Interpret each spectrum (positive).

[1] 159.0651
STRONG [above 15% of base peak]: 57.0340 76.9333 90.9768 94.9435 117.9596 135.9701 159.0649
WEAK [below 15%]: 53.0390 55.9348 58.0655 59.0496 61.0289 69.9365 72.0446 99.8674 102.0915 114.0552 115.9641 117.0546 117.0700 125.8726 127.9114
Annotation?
Ion formula probably C7H11O4+. Retention 8.1 min.

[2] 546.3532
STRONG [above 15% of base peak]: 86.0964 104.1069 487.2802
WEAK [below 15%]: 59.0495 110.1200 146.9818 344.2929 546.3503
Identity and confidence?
Tentatively the lipid LPC 18:0 (C26H54NO7P, [M+Na]+). Retention 8.2 min.
Annotated peaks: m/z 546.3503 C26H54NNaO7P+ precursor | m/z 487.2802 C23H45NaO7P+ | m/z 146.9818 C2H5NaO4P+ | m/z 104.1069 C5H14NO+ | m/z 86.0964 C5H12N+ | m/z 59.0495 C3H7O+

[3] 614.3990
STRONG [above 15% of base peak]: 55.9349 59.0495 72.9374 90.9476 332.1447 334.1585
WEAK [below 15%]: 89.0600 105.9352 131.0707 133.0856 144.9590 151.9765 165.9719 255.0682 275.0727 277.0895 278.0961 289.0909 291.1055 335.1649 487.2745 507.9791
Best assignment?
Small ions: 133.0856 C6H13O3+, 131.0707 C6H11O3+, 89.0600 C4H9O2+, 59.0495 C3H7O+. Retention 7.8 min.

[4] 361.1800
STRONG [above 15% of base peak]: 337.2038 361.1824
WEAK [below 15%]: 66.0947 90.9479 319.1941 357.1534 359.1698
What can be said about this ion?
Probably not a sample metabolite as such: iron adduct ion, FeC18H31N3O+. A better scan would help confirm this. Retention 8.0 min.

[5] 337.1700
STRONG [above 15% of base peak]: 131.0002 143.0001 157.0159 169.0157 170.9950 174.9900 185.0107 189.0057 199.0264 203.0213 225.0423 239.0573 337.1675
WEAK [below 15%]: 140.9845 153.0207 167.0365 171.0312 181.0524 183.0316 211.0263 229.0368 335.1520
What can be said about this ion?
Probably not a sample metabolite as such: nickel adduct ion, NiC15H35O2S+. Retention 7.7 min.

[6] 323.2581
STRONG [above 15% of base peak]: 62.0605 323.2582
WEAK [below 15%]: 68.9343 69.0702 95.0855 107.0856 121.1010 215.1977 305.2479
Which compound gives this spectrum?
Composition C20H35O3+; not identified further. Retention 7.8 min.
Candidates for C20H34O3 [M+H]+, with the chance of each: CCCCCc1oc(CCCCCCCCC(=O)O)c(C)c1C (17%) | 9-(5-hexyl-3-methylfuran-2-yl)nonanoic acid, CCCCCCc1cc(C)c(CCCCCCCCC(=O)O)o1 (6%) | CCCc1oc(CCCCCCCCCCC(=O)O)c(C)c1C (5%) | 7-(5-heptyl-3,4-dimethylfuran-2-yl)heptanoic acid, CCCCCCCc1oc(CCCCCCC(=O)O)c(C)c1C (4%) | other (68%)
Annotated peaks: m/z 323.2582 C20H35O3+ precursor | m/z 305.2479 C20H33O2+ | m/z 121.1010 C9H13+ | m/z 107.0856 C8H11+ | m/z 95.0855 C7H11+ | m/z 69.0702 C5H9+

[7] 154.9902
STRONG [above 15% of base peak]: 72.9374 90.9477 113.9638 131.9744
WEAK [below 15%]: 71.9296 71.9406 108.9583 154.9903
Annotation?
Likely inorganic or metal-containing ion. Retention 7.9 min.

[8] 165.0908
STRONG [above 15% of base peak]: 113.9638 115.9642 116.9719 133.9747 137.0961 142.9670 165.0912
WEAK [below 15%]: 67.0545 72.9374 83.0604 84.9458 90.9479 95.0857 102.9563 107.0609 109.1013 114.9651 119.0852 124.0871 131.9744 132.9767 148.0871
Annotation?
Ion formula probably C10H13O2+. Much of the strong signal is not assigned to this ion. Retention 7.9 min.

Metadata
Sample origin: Mus musculus
Instrument: Q Exactive
Preparation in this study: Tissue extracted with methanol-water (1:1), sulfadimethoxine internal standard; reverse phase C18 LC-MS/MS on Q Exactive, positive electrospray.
Extract: methanol-water (1:1)
Material: colon
Method: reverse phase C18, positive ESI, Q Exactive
Dataset: ABX 3D Mouse Plates 1-16
Keywords: 3DMouse
